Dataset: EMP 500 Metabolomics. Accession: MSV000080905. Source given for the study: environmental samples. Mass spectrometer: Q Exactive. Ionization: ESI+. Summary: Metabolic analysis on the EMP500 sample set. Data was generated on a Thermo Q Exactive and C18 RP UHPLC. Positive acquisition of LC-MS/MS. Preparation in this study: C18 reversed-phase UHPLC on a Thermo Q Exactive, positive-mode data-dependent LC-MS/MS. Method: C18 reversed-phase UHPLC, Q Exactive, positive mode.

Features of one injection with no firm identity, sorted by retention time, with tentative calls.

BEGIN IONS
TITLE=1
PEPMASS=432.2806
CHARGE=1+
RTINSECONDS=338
89.0598 100 C4H9O2+
133.0860 59 C6H13O3+
177.1119 14 C8H17O4+
415.2556 12 C18H39O10+ loss of NH3
80.9480 11
87.0442 7 C4H7O2+
82.9451 6
END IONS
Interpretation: Likely Nonaethylene glycol, OCCOCCOCCOCCOCCOCCOCCOCCOCCO (C18H38O10, [M+NH4]+). Likely class: Organooxygen compounds.
Candidates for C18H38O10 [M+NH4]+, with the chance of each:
Nonaethylene glycol, OCCOCCOCCOCCOCCOCCOCCOCCOCCO 0.87
other 0.13

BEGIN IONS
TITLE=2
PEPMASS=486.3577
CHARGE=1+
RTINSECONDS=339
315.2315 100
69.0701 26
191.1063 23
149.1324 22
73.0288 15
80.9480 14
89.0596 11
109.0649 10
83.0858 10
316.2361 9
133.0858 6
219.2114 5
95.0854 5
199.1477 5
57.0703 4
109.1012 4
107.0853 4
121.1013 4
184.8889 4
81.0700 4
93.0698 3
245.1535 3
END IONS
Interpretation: Candidate ion formulas, none certain: C30H48NO4+ 0.75. If C30H48NO4+: peaks explained: 315.2315 C21H31O2+, 219.2114 C16H27+, 199.1477 C15H19+, 191.1063 C12H15O2+, 149.1324 C11H17+, 121.1013 C9H13+, 109.1012 C8H13+, 109.0649 C7H9O+, 107.0853 C8H11+, 95.0854 C7H11+, 83.0858 C6H11+, 73.0288 C3H5O2+, 69.0701 C5H9+, 57.0703 C4H9+. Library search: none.

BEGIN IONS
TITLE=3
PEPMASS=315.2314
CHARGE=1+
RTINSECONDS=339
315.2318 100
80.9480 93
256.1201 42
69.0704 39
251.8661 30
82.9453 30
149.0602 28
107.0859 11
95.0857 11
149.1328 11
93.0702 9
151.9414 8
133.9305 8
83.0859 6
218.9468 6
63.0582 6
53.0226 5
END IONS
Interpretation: Tentative composition C21H31O2+.

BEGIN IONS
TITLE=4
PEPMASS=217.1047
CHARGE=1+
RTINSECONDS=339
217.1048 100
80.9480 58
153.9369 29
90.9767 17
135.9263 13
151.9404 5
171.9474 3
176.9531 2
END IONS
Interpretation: Reads as inorganic or metal-containing ion.

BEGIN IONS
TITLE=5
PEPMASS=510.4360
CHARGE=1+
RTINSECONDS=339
89.0598 100
133.0860 49
57.0703 25 C4H9+
71.0858 22 C5H11+
283.1748 18 C12H27O7+
85.1013 17 C6H13+
177.1123 14
104.1067 11
80.9482 10
493.4104 7 C27H57O7+ loss of NH3
73.0288 6 C3H5O2+
83.0858 3
END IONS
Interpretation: Tentatively CCCCCCCCCCCCCCCOCCOCCOCCOCCOCCOCCO or a related isomer (C27H56O7, [M+NH4]+). Likely class: Organooxygen compounds.
Candidates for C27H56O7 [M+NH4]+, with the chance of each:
CCCCCCCCCCCCCCCOCCOCCOCCOCCOCCOCCO 0.56
other 0.44

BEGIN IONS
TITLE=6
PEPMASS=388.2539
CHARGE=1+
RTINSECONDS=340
89.0598 100 C4H9O2+
133.0859 69 C6H13O3+
371.2284 20 C16H35O9+ loss of NH3
177.1122 17 C8H17O4+
80.9480 13
87.0441 6 C4H7O2+
184.8891 5
END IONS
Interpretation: Likely Octaethylene glycol, OCCOCCOCCOCCOCCOCCOCCOCCO (C16H34O9, [M+NH4]+). Likely class: Organooxygen compounds.
Candidates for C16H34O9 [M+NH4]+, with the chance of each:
Octaethylene glycol, OCCOCCOCCOCCOCCOCCOCCOCCO 0.90
other 0.10

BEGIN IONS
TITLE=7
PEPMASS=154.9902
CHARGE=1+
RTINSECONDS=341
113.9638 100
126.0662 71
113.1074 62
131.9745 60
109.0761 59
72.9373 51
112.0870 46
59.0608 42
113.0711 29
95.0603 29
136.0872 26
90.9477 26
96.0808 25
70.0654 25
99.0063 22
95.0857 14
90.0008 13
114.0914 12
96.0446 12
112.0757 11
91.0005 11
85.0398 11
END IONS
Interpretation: Likely iron adduct ion: FeC4H7N2O+.

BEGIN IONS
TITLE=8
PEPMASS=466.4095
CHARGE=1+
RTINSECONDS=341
89.0597 100
133.0859 61
239.1487 39 C10H23O6+
71.0858 23 C5H11+
85.1012 19 C6H13+
57.0703 18 C4H9+
449.3838 12 C25H53O6+ loss of NH3
177.1121 12
73.0287 10 C3H5O2+
80.9479 4
151.0969 3
299.2948 3
83.0856 3
END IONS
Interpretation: Tentatively CCCCCCCCCCCCCCCOCCOCCOCCOCCOCCO or a related isomer (C25H52O6, [M+NH4]+). Likely class: Organooxygen compounds.
Candidates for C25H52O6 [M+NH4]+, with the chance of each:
CCCCCCCCCCCCCCCOCCOCCOCCOCCOCCO 0.58
other 0.42

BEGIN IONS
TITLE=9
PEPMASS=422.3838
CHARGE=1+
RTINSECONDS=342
89.0598 100
195.1228 50 C8H19O5+
133.0860 45
57.0704 30 C4H9+
71.0858 25 C5H11+
80.9480 22
85.1014 21 C6H13+
405.3582 17 C23H49O5+ loss of NH3
73.0288 12 C3H5O2+
177.1126 8
107.0704 7 C4H11O3+
151.0966 7 C6H15O4+
392.3155 4
83.0858 4
82.9450 3
END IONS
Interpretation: Tentatively 2-[2-[2-(2-pentadecoxyethoxy)ethoxy]ethoxy]ethanol, CCCCCCCCCCCCCCCOCCOCCOCCOCCO or a related isomer (C23H48O5, [M+NH4]+). Likely class: Organooxygen compounds.
Candidates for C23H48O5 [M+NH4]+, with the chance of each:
2-[2-[2-(2-pentadecoxyethoxy)ethoxy]ethoxy]ethanol, CCCCCCCCCCCCCCCOCCOCCOCCOCCO 0.70
other 0.30

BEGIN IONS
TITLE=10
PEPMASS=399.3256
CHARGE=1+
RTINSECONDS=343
73.0286 100 C3H5O2+
191.1067 100 C12H15O2+
89.0598 79
173.0963 62 C12H13O+
381.3153 61 C27H41O+ loss of H2O
133.0860 55
399.3259 47 C27H43O2+ (precursor)
57.0704 25 C4H9+
175.1118 24 C12H15O+
184.8889 20
69.0702 14 C5H9+
177.1119 13
82.9451 13
199.0721 12
71.0859 8 C5H11+
80.9479 7
241.1581 7 C17H21O+
83.0855 7 C6H11+
95.0855 7 C7H11+
382.3182 6
215.1439 6 C15H19O+
85.1011 5 C6H13+
END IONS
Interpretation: Likely formula C27H42O2 ([M+H]+, ion C27H43O2+). Likely class: Steroids and steroid derivatives.
Candidates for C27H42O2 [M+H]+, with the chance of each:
CC(C)CCCC(C)C1CCC2C3=C(CCC21C)C1(C)CCC(O)CC1=CC3=O 0.15
CC1=C(C=CC2=CCCC3(C)C2CCC3C(C)CCCC(C)C)CC(O)CC1=O 0.04
other 0.81

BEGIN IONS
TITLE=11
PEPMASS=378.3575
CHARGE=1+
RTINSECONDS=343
89.0597 100
151.0966 91 C6H15O4+
57.0703 49 C4H9+
73.0286 37 C3H5O2+
71.0859 36 C5H11+
133.0857 23
85.1014 22 C6H13+
156.1381 13 C9H18NO+
157.1011 11
80.9480 7
69.0702 7 C5H9+
184.8890 7
361.2873 6
107.0699 6 C4H11O3+
81.0701 5 C6H9+
179.0916 4
59.0495 4
95.0851 3
82.9447 3
109.1015 3
END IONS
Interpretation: Tentatively 2-[2-(2-pentadecoxyethoxy)ethoxy]ethanol, CCCCCCCCCCCCCCCOCCOCCOCCO or a related isomer (C21H44O4, [M+NH4]+). Likely class: Organooxygen compounds.
Candidates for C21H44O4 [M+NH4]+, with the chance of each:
2-[2-(2-pentadecoxyethoxy)ethoxy]ethanol, CCCCCCCCCCCCCCCOCCOCCOCCO 0.69
other 0.31

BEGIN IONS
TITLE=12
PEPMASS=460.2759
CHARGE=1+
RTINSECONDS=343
89.0597 100 C4H9O2+
73.0287 90 C3H5O2+
303.2312 78
95.0855 71 C7H11+
133.0859 53 C6H13O3+
80.9480 24
177.1121 16 C8H17O4+
82.9451 14
81.0700 12 C6H9+
415.2543 12 C18H39O10+ loss of CH3NO
87.0441 10 C4H7O2+
69.0702 9 C5H9+
123.1169 9 C9H15+
83.0857 9 C6H11+
109.1016 8 C8H13+
207.2107 5 C15H27+
205.1071 5 C9H17O5+
57.0703 5 C4H9+
131.0859 5 C10H11+
191.1067 5 C12H15O2+
145.1014 4 C11H13+
97.1011 4 C7H13+
END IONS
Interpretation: Likely formula C19H38O11 ([M+NH4]+, ion C19H42NO11+). Likely class: Carboxylic acids and derivatives. This scan alone may not settle the call.
Candidates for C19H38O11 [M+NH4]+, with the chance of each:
O=COCCOCCOCCOCCOCCOCCOCCOCCOCCO (in silico) 0.17
other 0.83

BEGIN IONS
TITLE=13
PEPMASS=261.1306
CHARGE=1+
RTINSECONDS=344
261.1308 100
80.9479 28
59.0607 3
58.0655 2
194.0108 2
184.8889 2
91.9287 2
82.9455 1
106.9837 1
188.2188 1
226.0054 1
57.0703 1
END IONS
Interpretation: The ion is C10H22NaO6+. Another ion of the same compound would help confirm this.

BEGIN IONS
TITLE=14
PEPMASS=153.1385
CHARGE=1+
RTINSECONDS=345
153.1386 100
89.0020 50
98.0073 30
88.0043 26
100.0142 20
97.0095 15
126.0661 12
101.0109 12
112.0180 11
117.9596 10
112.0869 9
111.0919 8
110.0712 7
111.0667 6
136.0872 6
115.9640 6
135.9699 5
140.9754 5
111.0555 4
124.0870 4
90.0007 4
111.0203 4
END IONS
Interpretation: Tentative composition C9H17N2+. Another ion of the same compound would help confirm this. Much of the strong signal is not assigned to this ion.

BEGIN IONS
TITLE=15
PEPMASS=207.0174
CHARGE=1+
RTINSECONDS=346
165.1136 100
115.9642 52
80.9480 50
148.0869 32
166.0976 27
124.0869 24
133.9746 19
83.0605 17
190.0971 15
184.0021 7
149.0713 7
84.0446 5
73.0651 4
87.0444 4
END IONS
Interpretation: By mass alone: 84.0446 C4H6NO+, 83.0605 C4H7N2+. No confident formula. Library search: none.

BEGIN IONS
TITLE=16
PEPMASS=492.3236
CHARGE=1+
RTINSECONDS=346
363.1721 100 C20H28O4P+
307.1080 55 C16H20O4P+
251.0465 43 C12H12O4P+
419.2332 42 C24H36O4P+ loss of C4H11N
80.9479 17
475.2969 16 C28H44O4P+ loss of NH3
57.0704 6 C4H9+
113.0960 5 C7H13O+
89.0596 4
364.1756 4
184.8874 4
81.0700 3
112.9999 3
303.2311 3
END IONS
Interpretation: [M+NH4]+ of C28H43O4P; best candidate, uncertain: bis(2,4-ditert-butylphenyl) hydrogen phosphate, CC(C)(C)c1ccc(OP(=O)(O)Oc2ccc(C(C)(C)C)cc2C(C)(C)C)c(C(C)(C)C)c1. Likely class: Organic phosphoric acids and derivatives.
Candidates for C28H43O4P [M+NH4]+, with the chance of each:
bis(2,4-ditert-butylphenyl) hydrogen phosphate, CC(C)(C)c1ccc(OP(=O)(O)Oc2ccc(C(C)(C)C)cc2C(C)(C)C)c(C(C)(C)C)c1 0.63
bis(2,6-ditert-butylphenyl) hydrogen phosphate, CC(C)(C)c1cccc(C(C)(C)C)c1OP(=O)(O)Oc1c(C(C)(C)C)cccc1C(C)(C)C 0.04
bis(3,5-ditert-butylphenyl) hydrogen phosphate, CC(C)(C)c1cc(OP(=O)(O)Oc2cc(C(C)(C)C)cc(C(C)(C)C)c2)cc(C(C)(C)C)c1 0.03
other 0.30

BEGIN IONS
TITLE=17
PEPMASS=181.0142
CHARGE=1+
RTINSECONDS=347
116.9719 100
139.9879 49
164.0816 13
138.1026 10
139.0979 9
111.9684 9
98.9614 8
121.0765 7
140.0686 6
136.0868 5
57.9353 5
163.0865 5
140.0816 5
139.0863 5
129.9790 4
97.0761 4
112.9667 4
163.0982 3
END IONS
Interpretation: Likely nickel adduct ion: NiC6H9N3+.

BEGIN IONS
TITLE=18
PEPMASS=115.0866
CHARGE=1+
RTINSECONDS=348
73.0763 100 C3H9N2+ loss of C2H2O
59.0608 39 C2H7N2+ loss of C3H4O
56.0500 30 C3H6N+ loss of C2H5NO
72.0811 26 C4H10N+ loss of HNCO
74.0603 16 C3H8NO+ loss of C2H3N
58.0656 13 C3H8N+ loss of C2H3NO
115.0866 10 C5H11N2O+ (precursor)
60.0449 10 C2H6NO+ loss of C3H5N
70.0654 10 C4H8N+ loss of CH3NO
67.0295 8 C3H3N2+ loss of C2H8O
55.0548 5 C4H7+ loss of CH4N2O
98.0965 4
74.0968 4
57.0340 3
73.0400 3
END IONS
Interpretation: Likely formula C5H10N2O ([M+H]+, ion C5H11N2O+).
Candidates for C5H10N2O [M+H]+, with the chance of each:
N-(1-aminopropylidene)acetamide, CCC(N)=NC(C)=O 0.12
N-ethanimidoyl-N-methylacetamide, CC(=N)N(C)C(C)=O 0.05
other 0.83

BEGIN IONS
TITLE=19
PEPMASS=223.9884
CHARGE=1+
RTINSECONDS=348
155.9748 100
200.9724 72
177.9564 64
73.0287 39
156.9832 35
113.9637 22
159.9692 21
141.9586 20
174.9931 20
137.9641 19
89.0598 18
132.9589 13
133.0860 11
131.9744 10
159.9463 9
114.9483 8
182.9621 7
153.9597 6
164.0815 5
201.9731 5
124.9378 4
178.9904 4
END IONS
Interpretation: Reads as inorganic or metal-containing ion.

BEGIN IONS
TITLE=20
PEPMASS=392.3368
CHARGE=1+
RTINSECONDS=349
73.0287 100 C3H5O2+
149.0234 80
89.0598 32
151.0965 31 C6H15O4+
71.0858 28 C5H11+
57.0703 21 C4H9+
85.1012 13 C6H13+
150.0267 12
80.9480 10
179.0914 10 C7H15O5+
133.0862 4
161.0818 3
69.0702 3
END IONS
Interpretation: Likely formula C21H42O5 ([M+NH4]+, ion C21H46NO5+).
Candidates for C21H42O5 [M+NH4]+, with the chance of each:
CCCCCCCCCCCCCCOCCOCCOCCOC=O (in silico) 0.19
other 0.81

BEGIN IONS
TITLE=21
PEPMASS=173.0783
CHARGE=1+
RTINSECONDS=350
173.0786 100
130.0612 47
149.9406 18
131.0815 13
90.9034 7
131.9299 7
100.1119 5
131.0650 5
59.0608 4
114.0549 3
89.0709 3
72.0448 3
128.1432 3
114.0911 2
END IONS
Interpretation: Tentative composition C6H14NaO4+. Another ion of the same compound would help confirm this.

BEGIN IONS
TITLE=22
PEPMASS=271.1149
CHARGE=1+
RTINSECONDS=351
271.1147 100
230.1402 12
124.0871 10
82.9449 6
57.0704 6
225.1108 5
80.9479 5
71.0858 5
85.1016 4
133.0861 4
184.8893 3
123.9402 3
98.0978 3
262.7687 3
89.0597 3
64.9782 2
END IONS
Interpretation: Neutral losses: CH2O2 to 225.1108. By mass alone: 133.0861 C6H13O3+, 89.0597 C4H9O2+, 85.1016 C6H13+, 71.0858 C5H11+, 57.0704 C4H9+. No confident formula. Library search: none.
